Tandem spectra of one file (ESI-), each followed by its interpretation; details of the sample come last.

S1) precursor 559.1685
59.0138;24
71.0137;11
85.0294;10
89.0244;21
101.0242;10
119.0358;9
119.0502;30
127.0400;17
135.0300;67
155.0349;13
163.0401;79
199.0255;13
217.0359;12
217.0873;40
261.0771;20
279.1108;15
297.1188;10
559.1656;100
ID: Ion formula probably C24H31O15-. (p = 0.51). Energy setting: 27.5.

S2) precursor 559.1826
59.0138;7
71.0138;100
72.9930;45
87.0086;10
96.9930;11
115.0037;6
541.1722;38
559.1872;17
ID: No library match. Candidate ion formulas, none certain: C28H31O12- (87% of fragment height); C29H27N4O8- (90% of fragment height). If right, neutral C28H32O12, [M-H]-. Neutral losses: H2O to 541.1722. Low-mass fragments fit 87.0086 C3H3O3-, 72.9930 C2HO3-, 71.0138 C3H3O2-. Energy setting: 27.5.

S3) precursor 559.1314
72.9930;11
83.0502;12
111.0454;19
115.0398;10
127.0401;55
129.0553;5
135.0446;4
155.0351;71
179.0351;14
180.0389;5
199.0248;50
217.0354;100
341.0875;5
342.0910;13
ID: Ion formula probably C23H27O16-. (p = 0.63). Energy setting: 27.5.

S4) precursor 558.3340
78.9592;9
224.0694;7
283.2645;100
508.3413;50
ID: Likely the lipid LPC 18:0 (C26H54NO7P, [M+Cl]-). (p = 0.86). Energy setting: 27.5.

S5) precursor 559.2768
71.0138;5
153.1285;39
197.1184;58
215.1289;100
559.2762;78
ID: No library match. Candidate ion formulas, none certain: C27H43O12- (100% of fragment height); C28H39N4O8- (100% of fragment height). Low-mass fragments fit 153.1285 C10H17O-. Energy setting: 27.5.

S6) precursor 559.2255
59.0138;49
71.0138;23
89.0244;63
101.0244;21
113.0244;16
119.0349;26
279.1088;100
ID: Possibly a dimer of the ion at 279.1088. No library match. Candidate ion formulas, none certain: C23H35N4O12- (89% of fragment height). Low-mass fragments fit 89.0244 C3H5O3-, 71.0138 C3H3O2-, 59.0138 C2H3O2-. Energy setting: 27.5.

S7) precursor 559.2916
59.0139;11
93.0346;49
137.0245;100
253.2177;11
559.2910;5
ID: Ion formula probably C31H43O9-. (p = 0.53). Energy setting: 27.5.

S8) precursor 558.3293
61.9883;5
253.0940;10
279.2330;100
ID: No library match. No formula scored well. Energy setting: 27.5.

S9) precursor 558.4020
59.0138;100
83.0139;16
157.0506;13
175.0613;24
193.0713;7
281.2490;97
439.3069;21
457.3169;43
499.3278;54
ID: Ion formula probably C30H56NO8-. (p = 0.58). Energy setting: 27.5.

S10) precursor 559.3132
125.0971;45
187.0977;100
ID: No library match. Candidate ion formulas, none certain: C28H47O11- (100% of fragment height); C29H43N4O7- (100% of fragment height). Low-mass fragments fit 125.0971 C8H13O-. Energy setting: 27.5.

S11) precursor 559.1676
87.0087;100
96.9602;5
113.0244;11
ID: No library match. No formula scored well. Low-mass fragments fit 113.0244 C5H5O3-, 87.0087 C3H3O3-. Energy setting: 27.5.

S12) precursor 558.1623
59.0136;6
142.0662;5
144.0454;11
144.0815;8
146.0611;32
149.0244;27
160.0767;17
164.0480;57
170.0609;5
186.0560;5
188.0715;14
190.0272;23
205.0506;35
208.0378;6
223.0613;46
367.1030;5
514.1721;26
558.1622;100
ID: Ion formula probably C27H28NO12-. (p = 0.89). Energy setting: 27.5.

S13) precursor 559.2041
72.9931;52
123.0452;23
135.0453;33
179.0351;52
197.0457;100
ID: Ion formula probably C25H35O14-. (p = 0.71). Energy setting: 27.5.

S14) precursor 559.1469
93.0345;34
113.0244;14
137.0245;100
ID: Ion formula probably C27H27O13-. (p = 0.51). Energy setting: 27.5.

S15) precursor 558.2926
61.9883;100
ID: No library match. Candidate ion formulas, none certain: C27H44NO11- (86% of fragment height). Energy setting: 27.5.

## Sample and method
Study organism: Coptis chinensis
Mass spectrometer: Q Exactive
Data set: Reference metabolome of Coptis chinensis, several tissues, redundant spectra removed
